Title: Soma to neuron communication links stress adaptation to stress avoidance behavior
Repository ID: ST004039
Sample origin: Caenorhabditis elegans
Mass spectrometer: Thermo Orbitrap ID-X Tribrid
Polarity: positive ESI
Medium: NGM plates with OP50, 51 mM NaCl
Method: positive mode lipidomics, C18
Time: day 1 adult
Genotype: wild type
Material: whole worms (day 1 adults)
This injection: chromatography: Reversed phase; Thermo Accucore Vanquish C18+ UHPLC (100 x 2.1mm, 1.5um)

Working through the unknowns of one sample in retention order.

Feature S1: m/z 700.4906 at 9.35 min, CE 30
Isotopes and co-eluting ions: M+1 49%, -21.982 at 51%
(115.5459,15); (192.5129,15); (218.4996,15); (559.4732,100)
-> Ion formula C38H71NO8P+; adduct and structure open. A better scan would help confirm this.

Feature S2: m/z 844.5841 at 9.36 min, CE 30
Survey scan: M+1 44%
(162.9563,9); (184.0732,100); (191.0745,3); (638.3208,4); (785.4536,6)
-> Best ion formula, uncertain: C49H83NO8P+. (p = 0.65).
Peak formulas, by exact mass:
184.0732: C5H15NO4P+

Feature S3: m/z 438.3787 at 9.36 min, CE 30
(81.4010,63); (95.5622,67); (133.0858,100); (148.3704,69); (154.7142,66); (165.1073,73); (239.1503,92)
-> Best ion formula, uncertain: C23H52NO6+. A better scan would help confirm this. Much of the strong signal is not assigned to this ion. The spectrum may be mixed.

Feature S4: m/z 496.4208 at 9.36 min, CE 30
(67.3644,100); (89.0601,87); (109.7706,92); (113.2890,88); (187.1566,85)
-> Best ion formula, uncertain: C26H58NO7+. A better scan would help confirm this. Much of the strong signal is not assigned to this ion.

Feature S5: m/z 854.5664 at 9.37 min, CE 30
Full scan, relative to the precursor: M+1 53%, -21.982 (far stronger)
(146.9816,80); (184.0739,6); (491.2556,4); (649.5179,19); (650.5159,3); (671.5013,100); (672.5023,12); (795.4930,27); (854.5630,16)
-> Likely formula C48H82NO8P ([M+Na]+, ion C48H82NNaO8P+). Class: Glycerophospholipids. (p = 0.87).
Peak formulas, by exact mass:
146.9816: C2H5NaO4P+
491.2556: C27H40O6P+
649.5179: C43H69O4+
795.4930: C45H73NaO8P+ (loss of C3H9N)
854.5630: C48H82NNaO8P+ (precursor)

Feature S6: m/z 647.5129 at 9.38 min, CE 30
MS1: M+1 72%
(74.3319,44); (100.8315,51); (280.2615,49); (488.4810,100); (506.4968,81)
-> Likely formula C35H71N2O6P ([M+H]+, ion C35H72N2O6P+). (p = 0.97).
Peak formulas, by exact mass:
488.4810: C33H62NO+

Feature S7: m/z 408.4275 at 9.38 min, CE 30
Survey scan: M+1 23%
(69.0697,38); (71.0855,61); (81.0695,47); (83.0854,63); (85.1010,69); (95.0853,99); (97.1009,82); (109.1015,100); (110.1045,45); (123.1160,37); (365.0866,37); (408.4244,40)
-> Ion formula C28H55O+; adduct and structure open. What was isolated is the M+1 isotope of that ion. (p = 0.94)

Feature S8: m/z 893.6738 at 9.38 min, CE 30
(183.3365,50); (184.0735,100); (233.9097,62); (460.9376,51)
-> Best ion formula, uncertain: C51H94N2O8P+.

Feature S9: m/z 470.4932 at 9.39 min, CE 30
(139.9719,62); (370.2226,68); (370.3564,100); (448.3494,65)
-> Best ion formula, uncertain: C30H64NO2+. Much of the strong signal is not assigned to this ion. The spectrum may be mixed.

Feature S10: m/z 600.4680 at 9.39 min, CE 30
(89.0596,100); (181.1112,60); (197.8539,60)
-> [M+NH4]+ of C30H62O10; probably Polidocanol, CCCCCCCCCCCCOCCOCCOCCOCCOCCOCCOCCOCCOCCO or a near isomer.

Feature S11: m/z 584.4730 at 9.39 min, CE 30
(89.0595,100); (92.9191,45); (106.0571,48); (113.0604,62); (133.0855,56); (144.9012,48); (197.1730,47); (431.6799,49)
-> Tentatively CCCCCCCCCCCCCCOCCOCCOCCOCCOCCOCCOCCOCCO or a related isomer (C30H62O9, [M+NH4]+). Much of the strong signal is not assigned to this ion.

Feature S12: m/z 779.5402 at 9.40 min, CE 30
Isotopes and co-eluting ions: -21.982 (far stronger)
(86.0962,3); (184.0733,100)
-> Best ion formula, uncertain: C42H78NNaO8P+. What was isolated is the M+1 isotope of that ion. (p = 0.79)

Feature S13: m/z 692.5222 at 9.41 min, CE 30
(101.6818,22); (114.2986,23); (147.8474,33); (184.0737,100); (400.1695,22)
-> Likely the lipid PC 29:0 (C37H74NO8P, [M+H]+). (p = 0.87).
Peak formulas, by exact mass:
184.0737: C5H15NO4P+

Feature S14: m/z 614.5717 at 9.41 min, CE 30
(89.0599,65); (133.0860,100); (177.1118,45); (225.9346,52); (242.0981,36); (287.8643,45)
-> Best ion formula, uncertain: C37H76NO5+. The spectrum may be mixed.

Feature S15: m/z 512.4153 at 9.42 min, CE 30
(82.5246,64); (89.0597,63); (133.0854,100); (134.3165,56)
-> Tentatively Dodecylheptaglycol, CCCCCCCCCCCCOCCOCCOCCOCCOCCOCCOCCO or a related isomer (C26H54O8, [M+NH4]+). Class: Organooxygen compounds. (p = 0.52).
Possible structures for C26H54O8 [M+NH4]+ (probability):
Dodecylheptaglycol, CCCCCCCCCCCCOCCOCCOCCOCCOCCOCCOCCO (32%)
something else (68%)
Peak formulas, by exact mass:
89.0597: C4H9O2+
133.0854: C6H13O3+
